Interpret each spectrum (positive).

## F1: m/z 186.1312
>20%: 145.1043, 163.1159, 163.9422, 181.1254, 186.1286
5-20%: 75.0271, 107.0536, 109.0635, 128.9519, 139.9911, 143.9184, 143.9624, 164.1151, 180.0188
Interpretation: Formula: undetermined. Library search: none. Elutes at 289 s.

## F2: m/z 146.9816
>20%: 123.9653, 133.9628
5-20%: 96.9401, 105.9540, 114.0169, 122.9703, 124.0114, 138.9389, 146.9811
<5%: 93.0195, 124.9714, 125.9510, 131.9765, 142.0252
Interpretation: Likely inorganic or metal-containing ion. Confidence 0.80. Elutes at 282 s.

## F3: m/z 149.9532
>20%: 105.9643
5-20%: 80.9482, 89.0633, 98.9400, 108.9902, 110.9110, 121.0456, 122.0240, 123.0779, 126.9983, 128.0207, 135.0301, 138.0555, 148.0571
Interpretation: Losses from the precursor: CO2 to 105.9643. Formula: undetermined. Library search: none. Elutes at 278 s.

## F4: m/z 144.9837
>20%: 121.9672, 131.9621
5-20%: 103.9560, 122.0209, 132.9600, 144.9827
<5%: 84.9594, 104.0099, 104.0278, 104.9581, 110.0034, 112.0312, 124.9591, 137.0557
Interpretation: Likely chromium adduct ion: CrC2H7NO3+. Confidence 0.86. Elutes at 276 s.

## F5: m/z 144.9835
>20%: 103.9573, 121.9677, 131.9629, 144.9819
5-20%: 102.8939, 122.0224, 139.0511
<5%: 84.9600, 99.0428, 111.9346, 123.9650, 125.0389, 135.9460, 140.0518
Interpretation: Likely chromium adduct ion: CrC2H7NO3+. Confidence 0.86. Elutes at 273 s.

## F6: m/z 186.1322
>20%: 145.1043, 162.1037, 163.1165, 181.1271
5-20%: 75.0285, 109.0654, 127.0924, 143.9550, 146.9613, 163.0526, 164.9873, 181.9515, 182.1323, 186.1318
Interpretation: Formula: undetermined. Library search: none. Elutes at 291 s.

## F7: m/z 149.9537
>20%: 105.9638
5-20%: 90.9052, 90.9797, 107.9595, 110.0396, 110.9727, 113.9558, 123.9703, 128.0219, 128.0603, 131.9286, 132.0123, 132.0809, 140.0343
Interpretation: Likely inorganic or metal-containing ion. Confidence 0.65. Elutes at 288 s.

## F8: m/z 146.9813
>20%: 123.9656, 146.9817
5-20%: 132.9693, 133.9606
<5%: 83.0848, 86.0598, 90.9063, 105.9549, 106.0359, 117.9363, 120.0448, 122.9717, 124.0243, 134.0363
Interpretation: Likely inorganic or metal-containing ion. Confidence 0.80. Elutes at 293 s.

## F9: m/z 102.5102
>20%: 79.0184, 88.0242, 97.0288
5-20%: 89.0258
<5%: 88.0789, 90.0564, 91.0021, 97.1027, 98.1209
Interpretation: Formula: undetermined. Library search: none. Elutes at 281 s.

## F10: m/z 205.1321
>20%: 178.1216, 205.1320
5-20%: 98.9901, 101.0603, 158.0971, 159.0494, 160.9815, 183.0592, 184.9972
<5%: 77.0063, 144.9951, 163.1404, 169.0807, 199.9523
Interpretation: The ion is C10H18N2NaO+. A better scan would help confirm this. Elutes at 287 s.

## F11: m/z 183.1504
>20%: 156.1388 [C9H18NO+ (HCN lost)], 159.9710, 183.1487 [C10H19N2O+ (precursor)]
5-20%: 85.0651 [C5H9O+ (C5H10N2 lost)], 97.9700, 141.9596, 157.1434
<5%: 102.8940, 113.9634, 131.9765, 137.0939, 141.9231, 143.0324, 159.9335
Interpretation: C10H19N2O+; most likely C10H18N2O as [M+H]+. No structure assigned. Confidence 0.89. Elutes at 286 s.

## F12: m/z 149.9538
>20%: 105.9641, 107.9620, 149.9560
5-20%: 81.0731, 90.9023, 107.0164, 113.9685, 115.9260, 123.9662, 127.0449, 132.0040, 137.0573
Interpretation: Likely inorganic or metal-containing ion. Confidence 0.65. Elutes at 289 s.

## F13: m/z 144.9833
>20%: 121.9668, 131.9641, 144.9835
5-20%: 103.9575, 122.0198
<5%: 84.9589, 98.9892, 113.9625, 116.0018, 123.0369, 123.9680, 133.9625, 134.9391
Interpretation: Likely chromium adduct ion: CrC2H7NO3+. A better scan would help confirm this. Confidence 0.84. Elutes at 277 s.

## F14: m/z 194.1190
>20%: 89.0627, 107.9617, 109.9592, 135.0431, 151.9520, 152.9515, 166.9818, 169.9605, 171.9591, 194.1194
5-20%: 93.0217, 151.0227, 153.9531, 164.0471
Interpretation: Likely inorganic or metal-containing ion. A better scan would help confirm this. Confidence 0.78. Elutes at 292 s.

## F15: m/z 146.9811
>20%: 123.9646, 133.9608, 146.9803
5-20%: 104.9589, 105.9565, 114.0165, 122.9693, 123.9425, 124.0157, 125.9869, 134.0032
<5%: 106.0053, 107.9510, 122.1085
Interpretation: Likely inorganic or metal-containing ion. Confidence 0.80. Elutes at 291 s.

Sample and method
MS platform: maXis 4G
Study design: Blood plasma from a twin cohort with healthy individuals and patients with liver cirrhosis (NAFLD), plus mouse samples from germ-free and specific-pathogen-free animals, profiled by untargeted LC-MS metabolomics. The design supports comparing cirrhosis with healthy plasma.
Run type: blank
Project: Nobel twin study blood plasma
